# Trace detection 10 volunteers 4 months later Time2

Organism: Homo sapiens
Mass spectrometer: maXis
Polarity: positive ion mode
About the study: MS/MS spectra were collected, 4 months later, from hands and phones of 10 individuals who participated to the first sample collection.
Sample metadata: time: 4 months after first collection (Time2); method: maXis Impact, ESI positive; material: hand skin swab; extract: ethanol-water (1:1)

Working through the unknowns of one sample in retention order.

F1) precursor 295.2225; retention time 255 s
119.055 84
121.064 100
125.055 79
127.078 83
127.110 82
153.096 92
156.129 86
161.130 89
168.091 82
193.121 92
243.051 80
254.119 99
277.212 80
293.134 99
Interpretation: Best ion formula, uncertain: C18H31O3+. This scan alone may not settle the call. Much of the strong signal is not assigned to this ion.

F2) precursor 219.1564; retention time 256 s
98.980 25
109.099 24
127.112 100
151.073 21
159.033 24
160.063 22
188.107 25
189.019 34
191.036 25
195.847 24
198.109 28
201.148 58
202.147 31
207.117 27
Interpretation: Ion formula C11H23O4+; adduct and structure open. This scan alone may not settle the call. Much of the strong signal is not assigned to this ion.

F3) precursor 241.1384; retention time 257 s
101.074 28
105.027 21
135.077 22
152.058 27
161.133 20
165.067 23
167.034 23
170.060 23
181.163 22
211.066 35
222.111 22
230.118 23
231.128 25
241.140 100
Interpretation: Best ion formula, uncertain: C11H22NaO4+. Another ion of the same compound would help confirm this. Much of the strong signal is not assigned to this ion.

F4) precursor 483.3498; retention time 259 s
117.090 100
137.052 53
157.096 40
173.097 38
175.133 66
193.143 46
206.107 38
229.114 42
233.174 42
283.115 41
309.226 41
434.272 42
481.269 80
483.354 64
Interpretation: Best ion formula, uncertain: C24H51O9+. This scan alone may not settle the call. Much of the strong signal is not assigned to this ion.

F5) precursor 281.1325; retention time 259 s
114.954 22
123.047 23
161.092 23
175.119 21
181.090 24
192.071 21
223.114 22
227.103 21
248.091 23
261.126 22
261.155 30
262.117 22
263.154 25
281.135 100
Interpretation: Best ion formula, uncertain: C13H22NaO5+. Another ion of the same compound would help confirm this. Much of the strong signal is not assigned to this ion.

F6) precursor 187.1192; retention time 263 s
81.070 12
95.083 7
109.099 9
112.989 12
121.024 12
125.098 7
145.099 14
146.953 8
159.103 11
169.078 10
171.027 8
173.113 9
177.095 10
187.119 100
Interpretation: Ion formula C10H16N2Na+; adduct and structure open. Another ion of the same compound would help confirm this.

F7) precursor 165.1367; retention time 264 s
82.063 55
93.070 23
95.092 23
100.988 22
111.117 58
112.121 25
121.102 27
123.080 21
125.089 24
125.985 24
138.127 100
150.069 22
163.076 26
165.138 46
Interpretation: Best ion formula, uncertain: C10H17N2+. This scan alone may not settle the call.

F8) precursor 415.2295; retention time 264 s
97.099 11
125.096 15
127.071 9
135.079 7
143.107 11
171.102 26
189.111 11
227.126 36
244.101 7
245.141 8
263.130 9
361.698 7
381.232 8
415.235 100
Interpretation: Best ion formula, uncertain: C21H35O8+. Another ion of the same compound would help confirm this.

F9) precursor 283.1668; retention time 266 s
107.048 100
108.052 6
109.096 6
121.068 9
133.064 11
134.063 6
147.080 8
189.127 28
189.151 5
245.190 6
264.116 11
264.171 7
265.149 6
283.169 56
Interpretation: Best ion formula, uncertain: C19H23O2+. This scan alone may not settle the call.
Fragment ions: 283.169 = C19H23O2+ precursor; 189.127 = C13H17O+ (C6H6O lost); 147.080 = C10H11O+; 133.064 = C9H9O+; 107.048 = C7H7O+

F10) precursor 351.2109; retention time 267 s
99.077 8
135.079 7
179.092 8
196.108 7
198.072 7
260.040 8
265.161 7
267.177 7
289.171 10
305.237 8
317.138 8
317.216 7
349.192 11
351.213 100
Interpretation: Best ion formula, uncertain: C18H32NaO5+. Another ion of the same compound would help confirm this.

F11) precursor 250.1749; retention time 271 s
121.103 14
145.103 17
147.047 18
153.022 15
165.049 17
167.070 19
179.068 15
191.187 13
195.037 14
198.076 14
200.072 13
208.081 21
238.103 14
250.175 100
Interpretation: Best ion formula, uncertain: C13H25NNaO2+. Another ion of the same compound would help confirm this.

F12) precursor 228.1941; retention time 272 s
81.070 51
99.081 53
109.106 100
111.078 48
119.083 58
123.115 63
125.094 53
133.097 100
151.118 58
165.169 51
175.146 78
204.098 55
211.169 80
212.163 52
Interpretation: Best ion formula, uncertain: C13H26NO2+. Much of the strong signal is not assigned to this ion.

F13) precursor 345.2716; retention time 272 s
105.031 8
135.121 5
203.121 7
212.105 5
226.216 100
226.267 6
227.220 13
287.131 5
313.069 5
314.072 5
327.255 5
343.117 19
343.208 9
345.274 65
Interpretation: [M+H]+ of C18H36N2O4; a weak lead is CCCCCCCCCCCC(=O)NCCN(CCO)CC(=O)O or something close to it. This scan alone may not settle the call.
Fragment ions: 345.274 = C18H37N2O4+ precursor; 226.216 = C14H28NO+
Ranked candidates for C18H36N2O4 [M+H]+: CCCCCCCCCCCC(=O)NCCN(CCO)CC(=O)O: 62%; something else: 38%

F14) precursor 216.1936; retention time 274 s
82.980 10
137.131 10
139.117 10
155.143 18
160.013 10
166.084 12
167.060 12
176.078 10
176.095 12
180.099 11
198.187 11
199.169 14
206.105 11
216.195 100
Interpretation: Best ion formula, uncertain: C12H26NO2+. This scan alone may not settle the call.

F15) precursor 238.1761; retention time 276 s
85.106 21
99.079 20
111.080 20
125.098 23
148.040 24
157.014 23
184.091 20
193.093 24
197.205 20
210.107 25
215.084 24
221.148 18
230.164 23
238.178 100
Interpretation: Best ion formula, uncertain: C12H25NNaO2+. Another ion of the same compound would help confirm this. Much of the strong signal is not assigned to this ion.

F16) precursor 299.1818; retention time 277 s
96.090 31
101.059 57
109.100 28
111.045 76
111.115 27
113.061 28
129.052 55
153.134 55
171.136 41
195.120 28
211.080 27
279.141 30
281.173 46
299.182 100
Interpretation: Best ion formula, uncertain: C16H27O5+. This scan alone may not settle the call. Much of the strong signal is not assigned to this ion.

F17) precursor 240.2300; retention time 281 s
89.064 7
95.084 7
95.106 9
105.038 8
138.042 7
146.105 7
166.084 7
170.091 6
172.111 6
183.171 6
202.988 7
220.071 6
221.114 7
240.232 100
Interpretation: Best ion formula, uncertain: C15H30NO+. May be an in-source fragment.

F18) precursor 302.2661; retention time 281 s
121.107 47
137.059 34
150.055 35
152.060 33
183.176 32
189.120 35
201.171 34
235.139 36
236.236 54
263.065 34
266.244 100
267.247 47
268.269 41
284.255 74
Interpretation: Best ion formula, uncertain: C17H36NO3+. This scan alone may not settle the call. Much of the strong signal is not assigned to this ion.

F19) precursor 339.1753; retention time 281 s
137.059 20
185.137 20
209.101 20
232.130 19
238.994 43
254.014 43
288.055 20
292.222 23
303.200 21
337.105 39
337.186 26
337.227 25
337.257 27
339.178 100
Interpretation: Best ion formula, uncertain: C16H28NaO6+. Another ion of the same compound would help confirm this. Much of the strong signal is not assigned to this ion.

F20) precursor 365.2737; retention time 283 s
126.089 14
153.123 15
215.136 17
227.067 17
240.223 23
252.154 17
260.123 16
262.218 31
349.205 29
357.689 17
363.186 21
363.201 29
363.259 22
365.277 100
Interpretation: Best ion formula, uncertain: C19H38N2NaO3+. This scan alone may not settle the call.

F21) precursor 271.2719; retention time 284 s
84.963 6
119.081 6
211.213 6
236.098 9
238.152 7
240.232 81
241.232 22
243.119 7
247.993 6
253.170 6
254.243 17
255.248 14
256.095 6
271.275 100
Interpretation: [M+H]+ of C16H34N2O; a weak lead is putrescine-C12:0, CCCCCCCCCCCC(=O)NCCCCN or something close to it.
Fragment ions: 271.275 = C16H35N2O+ precursor; 240.232 = C15H30NO+ (CH5N lost)

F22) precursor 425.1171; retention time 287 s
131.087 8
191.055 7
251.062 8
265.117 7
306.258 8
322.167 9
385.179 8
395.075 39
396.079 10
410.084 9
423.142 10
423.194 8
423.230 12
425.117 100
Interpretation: Best ion formula, uncertain: C21H22NaO8+. This scan alone may not settle the call.

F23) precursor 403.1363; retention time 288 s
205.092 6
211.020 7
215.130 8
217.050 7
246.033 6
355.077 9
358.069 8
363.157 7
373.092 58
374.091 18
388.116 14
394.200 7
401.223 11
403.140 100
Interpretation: Best ion formula, uncertain: C21H23O8+.

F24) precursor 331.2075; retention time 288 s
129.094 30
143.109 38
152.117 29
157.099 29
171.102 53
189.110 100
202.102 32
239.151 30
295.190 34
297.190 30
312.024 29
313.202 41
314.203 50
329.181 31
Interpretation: Best ion formula, uncertain: C17H31O6+. This scan alone may not settle the call. Much of the strong signal is not assigned to this ion.

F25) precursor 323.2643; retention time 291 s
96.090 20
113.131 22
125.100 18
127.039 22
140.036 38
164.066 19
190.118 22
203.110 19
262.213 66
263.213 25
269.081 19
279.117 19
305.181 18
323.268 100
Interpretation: Best ion formula, uncertain: C17H36N2NaO2+. Another ion of the same compound would help confirm this.

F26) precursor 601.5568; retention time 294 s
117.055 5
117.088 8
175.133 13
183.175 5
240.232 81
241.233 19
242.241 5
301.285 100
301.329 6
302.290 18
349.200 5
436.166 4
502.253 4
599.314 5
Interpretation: Best ion formula, uncertain: C34H73N4O4+. This scan alone may not settle the call.
Fragment ions: 301.329 = C17H41N4+; 240.232 = C15H30NO+; 183.175 = C12H23O+; 175.133 = C9H19O3+; 117.055 = C5H9O3+

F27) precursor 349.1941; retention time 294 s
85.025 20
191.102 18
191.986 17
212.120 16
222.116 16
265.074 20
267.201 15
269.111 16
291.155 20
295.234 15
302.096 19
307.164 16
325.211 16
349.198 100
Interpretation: Best ion formula, uncertain: C18H30NaO5+. Another ion of the same compound would help confirm this.

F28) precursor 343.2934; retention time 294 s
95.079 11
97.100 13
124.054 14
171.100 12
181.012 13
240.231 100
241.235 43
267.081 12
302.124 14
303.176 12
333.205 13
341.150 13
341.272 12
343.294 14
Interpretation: Best ion formula, uncertain: C19H39N2O3+. Much of the strong signal is not assigned to this ion.

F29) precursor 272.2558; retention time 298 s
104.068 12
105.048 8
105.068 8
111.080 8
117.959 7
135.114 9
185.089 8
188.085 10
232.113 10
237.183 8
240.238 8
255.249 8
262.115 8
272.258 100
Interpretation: Best ion formula, uncertain: C16H34NO2+. This scan alone may not settle the call.
